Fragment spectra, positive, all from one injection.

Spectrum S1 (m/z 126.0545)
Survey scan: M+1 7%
53.038:8[C4H5+ loss of C2H3NO2] 54.034:5[C3H4N+ loss of C3H4O2] 55.054:4[C4H7+ loss of C2HNO2] 56.049:6[C3H6N+ loss of C3H2O2] 56.964:6 80.049:7[C5H6N+ loss of CH2O2] 81.033:7[C5H5O+ loss of CH3NO] 84.959:11 108.044:8[C6H6NO+ loss of H2O] 126.054:100[C6H8NO2+ (precursor)]
Result: Ion C6H8NO2+, likely [M+H]+ of C6H7NO2; structure open. RT 7.7 min. Energy setting: 35.
Structure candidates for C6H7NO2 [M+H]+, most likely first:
2-methyl-4H-1,4-oxazepin-5-one, CC1=CNC(=O)C=CO1, p=0.05
5-hydroxy-2-methyl-3H-pyridin-4-one, CC1=NC=C(O)C(=O)C1, p=0.04
5-hydroxy-6-methyl-3H-pyridin-4-one, CC1=C(O)C(=O)CC=N1, p=0.03
not listed, p=0.88

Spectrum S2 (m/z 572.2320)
87.044:6[C4H7O2+] 89.059:39[C4H9O2+] 133.085:22[C6H13O3+] 177.112:11[C8H17O4+] 280.131:5[C18H18NO2+] 325.375:6 351.196:6 469.204:8[C22H30N4NaO6+] 515.211:9[C25H31N4O8+ loss of H4NNaO] 572.231:100[C25H35N5NaO9+ (precursor)]
Result: Ion C25H35N5NaO9+, likely [M+Na]+ of C25H35N5O9; structure open. A better scan would help confirm this. The spectrum may be mixed. RT 7.7 min. Energy setting: 35.

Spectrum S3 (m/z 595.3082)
88.090:17 136.075:100[C8H10NO+] 223.107:40[C11H15N2O3+] 239.102:36 256.950:18 336.180:17[C18H26NO5+] 456.081:18 457.207:43 479.304:17 525.151:17
Result: Ion C27H43N6O9+, likely [M+NH4]+ of C27H39N5O9; structure open. Class: Polypeptides. A better scan would help confirm this. RT 7.7 min. Energy setting: 35.

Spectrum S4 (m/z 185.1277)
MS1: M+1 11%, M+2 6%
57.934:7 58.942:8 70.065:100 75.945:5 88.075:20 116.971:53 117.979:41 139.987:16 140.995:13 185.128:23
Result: Ion C9H17N2O2+, likely [M+H]+ of C9H16N2O2; structure open. RT 7.7 min. Energy setting: 35.

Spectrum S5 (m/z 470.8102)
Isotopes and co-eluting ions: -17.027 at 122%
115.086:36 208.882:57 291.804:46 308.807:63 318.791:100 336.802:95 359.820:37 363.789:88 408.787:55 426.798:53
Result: Likely inorganic or metal-containing ion. RT 7.7 min. Energy setting: 35.

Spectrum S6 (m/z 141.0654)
57.934:24 60.057:11 70.065:17[C4H8N+ loss of C2HNO2] 81.044:61[C4H5N2+ loss of C2H4O2] 95.060:17[C5H7N2+ loss of CH2O2] 116.971:100 117.979:14 123.055:36[C6H7N2O+ loss of H2O] 141.065:19[C6H9N2O2+ (precursor)]
Result: Ion formula C6H9N2O2+; adduct and structure open. The spectrum may be mixed. RT 7.7 min. Energy setting: 35.

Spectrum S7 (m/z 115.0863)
70.065:100[C4H8N+ loss of CH3NO] 72.080:5[C4H10N+ loss of HNCO]
Result: Ion C5H11N2O+, likely [M+H]+ of C5H10N2O; structure open. RT 7.7 min. Energy setting: 35.
Structure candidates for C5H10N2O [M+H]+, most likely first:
prolinamide, NC(=O)C1CCCN1, p=0.11
3-aminopiperidin-2-one, NC1CCCNC1=O, p=0.05
2-(methylamino)but-3-enamide, C=CC(NC)C(N)=O, p=0.04
not listed, p=0.80

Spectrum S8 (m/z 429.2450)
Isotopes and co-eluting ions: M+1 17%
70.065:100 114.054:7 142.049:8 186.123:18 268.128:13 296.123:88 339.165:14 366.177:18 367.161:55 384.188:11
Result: Mass differences fit C2H7N to 384.188. No formula scored well. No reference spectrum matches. RT 7.7 min. Energy setting: 35.

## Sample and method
Organism: Homo sapiens
Acquired on: Obitrap ID-X Tribrid
Decomposition stage: Fresh
Clinical group: deceased body donor
Method: HILIC, positive ESI, metabolomics
Time: 2-10 days (fresh, pre-placement)
Material: tibial bone
Study: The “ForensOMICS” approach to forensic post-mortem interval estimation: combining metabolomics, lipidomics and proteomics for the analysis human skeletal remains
